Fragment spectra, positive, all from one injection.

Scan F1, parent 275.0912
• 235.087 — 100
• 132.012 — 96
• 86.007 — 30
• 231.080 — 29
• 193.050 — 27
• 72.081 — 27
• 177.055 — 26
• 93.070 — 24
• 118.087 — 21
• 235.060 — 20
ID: Small ions: 118.087 C5H12NO2+, 93.070 C7H9+. RT 591 s.

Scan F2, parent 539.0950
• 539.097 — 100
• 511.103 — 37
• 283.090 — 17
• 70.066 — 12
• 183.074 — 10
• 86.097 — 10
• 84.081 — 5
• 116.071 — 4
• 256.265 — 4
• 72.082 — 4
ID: Small ions: 116.071 C5H10NO2+, 86.097 C5H12N+, 84.081 C5H10N+. RT 597 s.

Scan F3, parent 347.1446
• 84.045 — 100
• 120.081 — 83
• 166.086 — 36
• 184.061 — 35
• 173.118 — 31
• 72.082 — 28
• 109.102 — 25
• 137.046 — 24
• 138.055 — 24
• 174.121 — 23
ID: Tentative formulas, best first: C14H23N2O8+ (score 0.57, explains 74%). Top candidate: [M+H]+ of C14H22N2O8. Under C14H23N2O8+: peaks explained: 184.061 C8H10NO4+, 173.118 C9H17O3+, 166.086 C9H12NO2+, 138.055 C7H8NO2+, 120.081 C8H10N+, 109.102 C8H13+, 84.045 C4H6NO+, 72.082 C4H10N+. RT 592 s.

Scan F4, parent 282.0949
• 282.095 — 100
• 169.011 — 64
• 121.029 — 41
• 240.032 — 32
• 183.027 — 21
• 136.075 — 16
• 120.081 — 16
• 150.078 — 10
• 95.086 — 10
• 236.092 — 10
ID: Small ions: 150.078 C6H8N5+, 120.081 C8H10N+, 95.086 C7H11+. RT 585 s.

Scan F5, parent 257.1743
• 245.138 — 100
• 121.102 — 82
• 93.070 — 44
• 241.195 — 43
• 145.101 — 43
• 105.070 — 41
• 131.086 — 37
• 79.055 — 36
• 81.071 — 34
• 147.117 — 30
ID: Small ions: 121.102 C9H13+, 93.070 C7H9+, 81.071 C6H9+, 79.055 C6H7+. RT 594 s.

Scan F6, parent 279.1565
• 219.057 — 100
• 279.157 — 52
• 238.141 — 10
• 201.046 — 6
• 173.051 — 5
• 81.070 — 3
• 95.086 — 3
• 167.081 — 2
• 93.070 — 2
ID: Best ion formula, uncertain: C14H24NaO4+. A better scan would help confirm this. RT 598 s.

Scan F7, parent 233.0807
• 125.024 — 100 "C6H5O3+"
• 161.096 — 80 "C11H13O+ (loss of C2O3)"
• 217.159 — 73
• 133.101 — 53 "C10H13+ (loss of C3O4)"
• 105.070 — 47 "C8H9+"
• 175.148 — 46
• 119.086 — 45 "C9H11+"
• 175.112 — 44
• 107.086 — 39
• 160.063 — 36
ID: Best ion formula, uncertain: C13H13O4+. RT 593 s.

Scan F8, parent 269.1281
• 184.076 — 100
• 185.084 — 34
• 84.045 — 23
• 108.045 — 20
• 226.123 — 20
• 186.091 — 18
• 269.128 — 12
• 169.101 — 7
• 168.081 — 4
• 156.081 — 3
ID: Probably not a sample metabolite as such: calcium adduct ion, CaC10H24NO3Na+. RT 592 s.

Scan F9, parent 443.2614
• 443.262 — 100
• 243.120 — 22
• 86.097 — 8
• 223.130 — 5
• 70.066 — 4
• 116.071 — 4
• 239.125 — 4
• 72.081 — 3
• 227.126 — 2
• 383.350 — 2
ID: Small ions: 116.071 C5H10NO2+, 86.097 C5H12N+. RT 592 s.

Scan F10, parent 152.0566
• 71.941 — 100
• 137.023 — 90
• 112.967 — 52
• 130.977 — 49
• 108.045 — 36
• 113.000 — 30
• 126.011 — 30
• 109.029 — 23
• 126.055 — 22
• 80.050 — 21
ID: Small ions: 109.029 C6H5O2+, 108.045 C6H6NO+. RT 599 s.

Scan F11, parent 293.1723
• 293.172 — 100 "C15H26NaO4+ precursor"
• 233.081 — 53
• 252.168 — 50
• 231.172 — 31 "C14H24NaO+ (loss of CH2O3)"
• 275.201 — 17
• 105.070 — 11 "C8H9+"
• 95.086 — 11 "C7H11+"
• 93.070 — 11 "C7H9+"
• 81.070 — 10 "C6H9+"
• 91.055 — 9 "C7H7+"
ID: Best ion formula, uncertain: C15H26NaO4+. This spectrum alone may not be enough to confirm it. RT 605 s.

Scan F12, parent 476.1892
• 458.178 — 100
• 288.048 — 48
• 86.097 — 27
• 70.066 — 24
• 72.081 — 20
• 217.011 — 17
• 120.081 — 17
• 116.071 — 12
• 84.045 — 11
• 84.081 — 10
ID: Tentative formulas, best first: C28H30NO4S+ (score 0.78, explains 79%); C22H31NNaO9+ (score 0.20, explains 75%). Under C28H30NO4S+: fragments: 458.178 C28H28NO3S+, 288.048 C18H10NOS+, 120.081 C8H10N+, 116.071 C5H10NO2+, 86.097 C5H12N+, 84.081 C5H10N+, 84.045 C4H6NO+, 72.081 C4H10N+, 70.066 C4H8N+. RT 587 s.

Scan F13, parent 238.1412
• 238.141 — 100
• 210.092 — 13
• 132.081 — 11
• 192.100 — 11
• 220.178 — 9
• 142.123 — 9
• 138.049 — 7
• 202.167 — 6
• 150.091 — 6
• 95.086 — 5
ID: Neutral losses: C2H6O to 192.100. Small ions: 142.123 C8H16NO+, 95.086 C7H11+. RT 599 s.

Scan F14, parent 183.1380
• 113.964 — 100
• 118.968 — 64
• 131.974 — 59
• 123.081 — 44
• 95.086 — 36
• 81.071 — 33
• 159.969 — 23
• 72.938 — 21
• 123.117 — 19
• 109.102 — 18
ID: Ion C11H19O2+, likely [M+H]+ of C11H18O2; structure open. Much of the strong signal is not assigned to this ion. RT 600 s.

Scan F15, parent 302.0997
• 302.100 — 100 "C14H17NNaO5+ precursor"
• 155.032 — 30 "C5H8NaO4+"
• 284.186 — 27
• 100.040 — 14 "C4H6NO2+"
• 86.097 — 11 "C5H12N+"
• 83.086 — 10 "C6H11+"
• 72.082 — 6 "C4H10N+"
• 149.133 — 5 "C11H17+"
• 70.066 — 5 "C4H8N+"
• 81.070 — 4 "C6H9+"
ID: Best ion formula, uncertain: C14H17NNaO5+. RT 584 s.

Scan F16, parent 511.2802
• 483.070 — 100
• 493.271 — 72 "C29H37N2O5+ (loss of H2O)"
• 420.218 — 52 "C26H30NO4+ (loss of C3H9NO2)"
• 475.259 — 50 "C29H35N2O4+ (loss of 2 H2O)"
• 70.066 — 49 "C4H8N+"
• 86.097 — 49 "C5H12N+"
• 109.102 — 37 "C8H13+"
• 183.078 — 34 "C8H11N2O3+"
• 251.180 — 34 "C19H23+"
• 100.040 — 32 "C4H6NO2+"
ID: Ion C29H39N2O6+, likely [M+H]+ of C29H38N2O6; structure open. RT 601 s.

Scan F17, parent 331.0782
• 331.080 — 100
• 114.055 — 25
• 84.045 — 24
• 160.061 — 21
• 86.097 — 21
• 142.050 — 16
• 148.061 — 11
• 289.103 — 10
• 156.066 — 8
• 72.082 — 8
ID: Small ions: 160.061 C6H10NO4+, 156.066 C7H10NO3+, 148.061 C5H10NO4+, 142.050 C6H8NO3+, 114.055 C5H8NO2+, 86.097 C5H12N+, 84.045 C4H6NO+. Tentative formulas, best first: C13H19N2O4S2+ (score 0.19, explains 82%). RT 599 s.

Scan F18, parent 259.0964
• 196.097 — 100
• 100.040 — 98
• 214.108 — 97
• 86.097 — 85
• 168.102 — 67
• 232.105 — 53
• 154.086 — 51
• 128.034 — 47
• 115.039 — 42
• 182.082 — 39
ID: Small ions: 154.086 C8H12NO2+, 115.039 C5H7O3+, 100.040 C4H6NO2+, 86.097 C5H12N+. RT 587 s.

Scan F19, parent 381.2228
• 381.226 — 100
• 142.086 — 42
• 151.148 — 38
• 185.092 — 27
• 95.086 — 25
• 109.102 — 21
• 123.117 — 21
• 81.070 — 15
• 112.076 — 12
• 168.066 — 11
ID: Small ions: 168.066 C8H10NO3+, 151.148 C11H19+, 142.086 C7H12NO2+, 123.117 C9H15+, 112.076 C6H10NO+, 109.102 C8H13+, 95.086 C7H11+, 81.070 C6H9+. Tentative formulas, best first: C16H33N2O8+ (score 0.47, explains 93%). RT 582 s.

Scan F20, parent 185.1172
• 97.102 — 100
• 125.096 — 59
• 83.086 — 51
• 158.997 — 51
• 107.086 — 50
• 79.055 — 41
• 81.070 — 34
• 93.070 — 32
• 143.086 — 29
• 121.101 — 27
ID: Neutral losses: C2H4O2 to 125.096, CH2O2 + H2O to 121.101. Small ions: 125.096 C8H13O+, 121.101 C9H13+, 107.086 C8H11+, 97.102 C7H13+, 93.070 C7H9+, 83.086 C6H11+, 81.070 C6H9+, 79.055 C6H7+. RT 596 s.

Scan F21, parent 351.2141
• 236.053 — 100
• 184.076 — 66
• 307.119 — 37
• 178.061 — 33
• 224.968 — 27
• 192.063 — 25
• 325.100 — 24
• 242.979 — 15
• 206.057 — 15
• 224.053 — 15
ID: Unknown. RT 603 s.

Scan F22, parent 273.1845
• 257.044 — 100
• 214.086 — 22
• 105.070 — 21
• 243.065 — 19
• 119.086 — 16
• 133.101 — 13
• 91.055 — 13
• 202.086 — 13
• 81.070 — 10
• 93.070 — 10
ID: Best ion formula, uncertain: C18H25O2+. Much of the strong signal is not assigned to this ion. RT 583 s.

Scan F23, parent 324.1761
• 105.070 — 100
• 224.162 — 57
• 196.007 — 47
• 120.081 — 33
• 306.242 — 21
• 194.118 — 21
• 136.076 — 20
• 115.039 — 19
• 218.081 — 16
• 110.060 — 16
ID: Small ions: 136.076 C8H10NO+, 120.081 C8H10N+, 115.039 C5H7O3+, 110.060 C6H8NO+, 105.070 C8H9+. RT 583 s.

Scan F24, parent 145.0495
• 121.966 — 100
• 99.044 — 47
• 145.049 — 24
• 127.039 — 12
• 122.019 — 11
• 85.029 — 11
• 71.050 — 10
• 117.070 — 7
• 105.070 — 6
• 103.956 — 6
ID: Ion formula C6H9O4+; adduct and structure open. RT 588 s.

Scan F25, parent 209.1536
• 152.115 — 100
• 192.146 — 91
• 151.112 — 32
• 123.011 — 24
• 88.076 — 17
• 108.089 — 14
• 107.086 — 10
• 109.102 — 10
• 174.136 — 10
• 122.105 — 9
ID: Ion C13H21O2+, likely [M+H]+ of C13H20O2; structure open. Much of the strong signal is not assigned to this ion. RT 591 s.

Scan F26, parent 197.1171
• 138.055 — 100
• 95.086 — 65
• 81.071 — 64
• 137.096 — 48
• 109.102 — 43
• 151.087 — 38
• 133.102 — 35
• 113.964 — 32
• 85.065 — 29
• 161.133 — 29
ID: Neutral losses: C2H4O2 to 137.096, CH2O2 + H2O to 133.102. Small ions: 151.087 C8H11N2O+, 138.055 C7H8NO2+, 137.096 C9H13O+, 133.102 C10H13+, 109.102 C8H13+, 95.086 C7H11+. RT 589 s.

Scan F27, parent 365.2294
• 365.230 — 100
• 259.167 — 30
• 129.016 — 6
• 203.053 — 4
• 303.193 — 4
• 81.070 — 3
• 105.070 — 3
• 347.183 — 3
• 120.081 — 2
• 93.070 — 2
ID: Small ions: 120.081 C8H10N+, 105.070 C8H9+, 93.070 C7H9+, 81.070 C6H9+. RT 598 s.

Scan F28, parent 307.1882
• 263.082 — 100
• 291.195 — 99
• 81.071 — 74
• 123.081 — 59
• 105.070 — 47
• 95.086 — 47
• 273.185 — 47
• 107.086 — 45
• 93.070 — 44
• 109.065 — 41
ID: Small ions: 123.081 C8H11O+, 109.065 C7H9O+, 107.086 C8H11+, 105.070 C8H9+, 95.086 C7H11+, 93.070 C7H9+, 81.071 C6H9+. RT 606 s.

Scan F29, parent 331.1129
• 177.055 — 100 "C10H9O3+"
• 207.065 — 88 "C11H11O4+"
• 235.060 — 74 "C12H11O5+ (loss of CH8N2O3)"
• 114.055 — 64 "C5H8NO2+"
• 313.065 — 58
• 84.045 — 57 "C4H6NO+"
• 160.061 — 50 "C6H10NO4+"
• 205.050 — 47 "C11H9O4+"
• 142.050 — 41 "C6H8NO3+"
• 233.081 — 39
ID: Best ion formula, uncertain: C13H19N2O8+. A better scan would help confirm this. RT 604 s.

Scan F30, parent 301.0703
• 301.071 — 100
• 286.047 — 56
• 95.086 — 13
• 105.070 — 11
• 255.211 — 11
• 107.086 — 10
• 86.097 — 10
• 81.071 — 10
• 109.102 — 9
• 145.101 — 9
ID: Small ions: 107.086 C8H11+, 105.070 C8H9+, 95.086 C7H11+, 86.097 C5H12N+. RT 601 s.

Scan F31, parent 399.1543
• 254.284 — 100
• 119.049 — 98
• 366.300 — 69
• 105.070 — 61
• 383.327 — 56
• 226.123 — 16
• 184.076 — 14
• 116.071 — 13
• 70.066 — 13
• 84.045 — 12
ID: Small ions: 116.071 C5H10NO2+, 105.070 C8H9+, 84.045 C4H6NO+, 70.066 C4H8N+. RT 601 s.

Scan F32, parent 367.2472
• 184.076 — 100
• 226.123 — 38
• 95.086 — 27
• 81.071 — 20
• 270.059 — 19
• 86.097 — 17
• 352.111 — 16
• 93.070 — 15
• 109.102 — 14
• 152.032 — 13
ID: Small ions: 109.102 C8H13+, 95.086 C7H11+, 93.070 C7H9+, 86.097 C5H12N+. RT 600 s.

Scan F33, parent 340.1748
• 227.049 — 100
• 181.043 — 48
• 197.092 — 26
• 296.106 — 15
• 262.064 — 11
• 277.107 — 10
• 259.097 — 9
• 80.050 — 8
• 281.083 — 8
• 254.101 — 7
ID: No annotation. RT 586 s.

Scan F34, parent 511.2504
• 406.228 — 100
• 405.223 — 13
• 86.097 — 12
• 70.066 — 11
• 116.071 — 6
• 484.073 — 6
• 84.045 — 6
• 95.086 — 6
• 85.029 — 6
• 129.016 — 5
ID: Small ions: 116.071 C5H10NO2+, 95.086 C7H11+, 85.029 C4H5O2+, 84.045 C4H6NO+. RT 584 s.

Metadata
Species: Streptomyces clavuligerus
Study design: Streptomyces clavuligerus wild type and strains overexpressing frr, rpsL or rpsL variants (K88E, L90K, R94G) were grown on solid media and extracted with methanol or ethyl acetate. Untargeted LC-MS/MS and molecular networking were used to find specialized metabolites, including ones from silent gene clusters.
Strain: ATCC 27064
Study: Streptomyces clavuligerus Lab
Tags: Specialized metabolites
